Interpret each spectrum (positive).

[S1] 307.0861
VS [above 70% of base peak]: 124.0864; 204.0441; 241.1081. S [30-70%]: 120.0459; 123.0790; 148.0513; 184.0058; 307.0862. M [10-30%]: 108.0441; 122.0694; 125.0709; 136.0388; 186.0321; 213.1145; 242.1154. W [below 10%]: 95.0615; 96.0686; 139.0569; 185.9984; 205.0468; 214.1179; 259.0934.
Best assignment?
Likely Cc1cc(C)nc(NS(=O)(=O)c2ccc(NC=O)cc2)n1 (C13H14N4O3S, [M+H]+). Class: Benzene and substituted derivatives. (p = 0.72). Retention 4.8 min.
Candidates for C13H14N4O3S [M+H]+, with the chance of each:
  Cc1cc(C)nc(NS(=O)(=O)c2ccc(NC=O)cc2)n1: 0.72
  none of these: 0.28
Annotated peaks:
  108.0441: C6H6NO+ (C7H9N3O2S lost)
  123.0790: C6H9N3+•
  124.0864: C6H10N3+ from *Nc1nc(C)cc(C)n1
  125.0709: C6H9N2O+ (C7H6N2O2S lost)
  136.0388: C7H6NO2+ (C6H9N3OS lost)
  139.0569: C8H11S+ (C5H4N4O3 lost)
  148.0513: C7H6N3O+ (C6H9NO2S lost)
  184.0058: C7H6NO3S+ from *S(=O)(=O)c1ccc(NC=O)cc1
  186.0321: C11H6O3+•
  204.0441: C6H10N3O3S+ (C7H5N lost)
  213.1145: C12H13N4+ (CH2O3S lost)
  241.1081: C13H13N4O+ (H2O2S lost)
  242.1154: C13H14N4O+•
  307.0862: C13H15N4O3S+ precursor

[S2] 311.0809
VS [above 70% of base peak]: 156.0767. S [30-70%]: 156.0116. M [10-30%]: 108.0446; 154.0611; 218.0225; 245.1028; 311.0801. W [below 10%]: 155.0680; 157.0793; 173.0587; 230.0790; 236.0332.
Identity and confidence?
Likely Sulfadimethoxine, COc1cc(NS(=O)(=O)c2ccc(N)cc2)nc(OC)n1 (C12H14N4O4S, [M+H]+). Class: Benzene and substituted derivatives. (p = 0.79). Retention 6.0 min.
Candidates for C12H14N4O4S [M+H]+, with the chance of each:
  Sulfadimethoxine, COc1cc(NS(=O)(=O)c2ccc(N)cc2)nc(OC)n1: 0.79
  sulphamoprine, COc1cc(OC)nc(NS(=O)(=O)c2ccc(N)cc2)n1: 0.09
  Sulfadoxine, COc1ncnc(NS(=O)(=O)c2ccc(N)cc2)c1OC: 0.05
  none of these: 0.07
Annotated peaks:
  108.0446: C6H6NO+
  154.0611: C6H8N3O2+ from *Nc1cc(OC)nc(OC)n1
  156.0116: C6H6NO2S+ from *S(=O)(=O)c1ccc(N)cc1
  156.0767: C6H10N3O2+ from *Nc1cc(OC)nc(OC)n1
  218.0225: C6H8N3O4S+ from *S(=O)(=O)Nc1cc(OC)nc(OC)n1
  245.1028: C12H13N4O2+ (H2O2S lost)
  311.0801: C12H15N4O4S+ precursor

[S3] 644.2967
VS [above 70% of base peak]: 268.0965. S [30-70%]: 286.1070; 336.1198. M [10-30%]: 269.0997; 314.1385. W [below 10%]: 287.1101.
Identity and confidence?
Likely Coumarin 314, CCOC(=O)c1cc2cc3c4c(c2oc1=O)CCCN4CCC3 (C18H19NO4, [2M+NH4]+). Another ion of the same compound would help confirm this. (p = 0.83). Retention 7.8 min.
Annotated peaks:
  268.0965: C16H14NO3+ from *C(=O)c1cc2cc3c4c(c2oc1=O)CCCN4CCC3
  286.1070: C16H16NO4+ from *OC(=O)c1cc2cc3c4c(c2oc1=O)CCCN4CCC3
  314.1385: C18H20NO4+
  336.1198: C15H18N3O6+

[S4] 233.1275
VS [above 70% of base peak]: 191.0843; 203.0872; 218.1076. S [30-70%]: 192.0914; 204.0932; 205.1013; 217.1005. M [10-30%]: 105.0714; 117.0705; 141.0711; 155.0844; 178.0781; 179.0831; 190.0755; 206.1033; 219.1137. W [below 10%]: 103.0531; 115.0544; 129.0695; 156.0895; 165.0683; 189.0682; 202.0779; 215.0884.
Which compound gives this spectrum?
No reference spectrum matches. No confident formula. Small ions: 129.0695 C10H9+, 117.0705 C9H9+, 115.0544 C9H7+. Retention 5.6 min.

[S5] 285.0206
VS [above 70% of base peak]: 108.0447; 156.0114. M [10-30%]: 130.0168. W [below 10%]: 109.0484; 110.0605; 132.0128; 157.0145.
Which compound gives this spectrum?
Likely Sulfachloropyridazine, Nc1ccc(S(=O)(=O)Nc2ccc(Cl)nn2)cc1 (C10H9ClN4O2S, [M+H]+). Class: Benzene and substituted derivatives. (p = 0.88). Retention 5.5 min.
Candidates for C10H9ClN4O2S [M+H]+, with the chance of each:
  Sulfachloropyridazine, Nc1ccc(S(=O)(=O)Nc2ccc(Cl)nn2)cc1: 0.88
  Sulfaclozine, Nc1ccc(S(=O)(=O)Nc2cncc(Cl)n2)cc1: 0.04
  none of these: 0.08
Annotated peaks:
  108.0447: C6H6NO+ (C4H4ClN3OS lost)
  110.0605: C6H8NO+ (C4H2ClN3OS lost)
  130.0168: C4H5ClN3+ from *Nc1ccc(Cl)nn1
  156.0114: C6H6NO2S+ from *S(=O)(=O)c1ccc(N)cc1

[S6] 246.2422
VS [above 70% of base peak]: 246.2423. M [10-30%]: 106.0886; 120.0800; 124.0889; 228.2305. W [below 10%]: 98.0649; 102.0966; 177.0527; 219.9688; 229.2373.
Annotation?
Ion formula probably C14H32NO2+. Retention 5.6 min.

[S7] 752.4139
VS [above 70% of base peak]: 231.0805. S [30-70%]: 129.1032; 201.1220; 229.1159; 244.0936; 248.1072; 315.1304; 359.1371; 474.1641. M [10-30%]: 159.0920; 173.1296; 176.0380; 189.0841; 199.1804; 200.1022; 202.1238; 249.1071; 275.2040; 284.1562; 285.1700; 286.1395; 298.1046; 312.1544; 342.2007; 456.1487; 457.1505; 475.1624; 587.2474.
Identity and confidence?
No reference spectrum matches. No confident formula. Small ions: 159.0920 C10H11N2+. Retention 7.6 min.

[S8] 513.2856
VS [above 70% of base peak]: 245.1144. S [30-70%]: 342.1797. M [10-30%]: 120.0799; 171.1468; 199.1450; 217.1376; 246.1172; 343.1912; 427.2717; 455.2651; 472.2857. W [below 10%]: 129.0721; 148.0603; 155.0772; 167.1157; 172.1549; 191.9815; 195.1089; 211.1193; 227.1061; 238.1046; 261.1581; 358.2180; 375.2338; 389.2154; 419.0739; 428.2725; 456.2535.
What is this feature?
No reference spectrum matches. No confident formula. Small ions: 172.1549 C7H18N5+, 120.0799 C8H10N+. Often a marker: 120.0799 (phenylalanine immonium); isomers are possible. Retention 4.9 min.

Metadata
MS platform: maXis
Preparation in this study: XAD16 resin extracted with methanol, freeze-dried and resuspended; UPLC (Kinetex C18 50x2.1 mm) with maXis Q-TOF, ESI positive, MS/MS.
Material: sulfonamide standard mix
Method: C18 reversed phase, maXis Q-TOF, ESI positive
Run type: standard
Project: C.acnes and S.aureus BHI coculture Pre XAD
